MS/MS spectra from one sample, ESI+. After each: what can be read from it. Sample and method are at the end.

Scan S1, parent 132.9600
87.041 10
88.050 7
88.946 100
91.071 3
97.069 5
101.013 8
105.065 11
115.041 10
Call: Likely inorganic or metal-containing ion. A better scan would help confirm this. Retention time: 74 s.

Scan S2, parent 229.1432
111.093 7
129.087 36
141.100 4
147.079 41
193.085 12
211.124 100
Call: Tentative composition C12H21O4+. A better scan would help confirm this. Some main peaks are unassigned, so the spectrum may be mixed. Retention time: 73 s.

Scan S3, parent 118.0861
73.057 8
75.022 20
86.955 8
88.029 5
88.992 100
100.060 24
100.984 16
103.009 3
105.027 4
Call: Tentative composition C5H12NO2+. Some main peaks are unassigned, so the spectrum may be mixed. Retention time: 74 s.

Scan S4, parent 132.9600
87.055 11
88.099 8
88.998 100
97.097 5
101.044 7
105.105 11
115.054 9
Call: Likely inorganic or metal-containing ion. A better scan would help confirm this. Retention time: 73 s.

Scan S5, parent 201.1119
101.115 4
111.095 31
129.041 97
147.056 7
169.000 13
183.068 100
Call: Tentative composition C10H17O4+. A better scan would help confirm this. Some main peaks are unassigned, so the spectrum may be mixed. Retention time: 73 s.

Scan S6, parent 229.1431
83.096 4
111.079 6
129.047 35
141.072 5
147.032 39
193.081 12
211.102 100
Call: Tentative composition C12H21O4+. A better scan would help confirm this. Some main peaks are unassigned, so the spectrum may be mixed. Retention time: 74 s.

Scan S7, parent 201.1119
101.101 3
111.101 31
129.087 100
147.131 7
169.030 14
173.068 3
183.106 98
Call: Tentative composition C10H17O4+. A better scan would help confirm this. Some main peaks are unassigned, so the spectrum may be mixed. Retention time: 75 s.

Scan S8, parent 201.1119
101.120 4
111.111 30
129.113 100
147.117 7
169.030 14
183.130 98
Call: Tentative composition C10H17O4+. A better scan would help confirm this. Some main peaks are unassigned, so the spectrum may be mixed. Retention time: 72 s.

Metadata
Organism or sample type: Homo sapiens
MS platform: LTQ Orbitrap Velos (Thermo Scientific)
Study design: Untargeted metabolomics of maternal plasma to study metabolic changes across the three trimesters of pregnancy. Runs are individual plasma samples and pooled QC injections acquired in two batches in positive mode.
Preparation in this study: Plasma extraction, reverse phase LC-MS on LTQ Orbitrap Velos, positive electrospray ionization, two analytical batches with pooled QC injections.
This injection: material: maternal plasma
Title: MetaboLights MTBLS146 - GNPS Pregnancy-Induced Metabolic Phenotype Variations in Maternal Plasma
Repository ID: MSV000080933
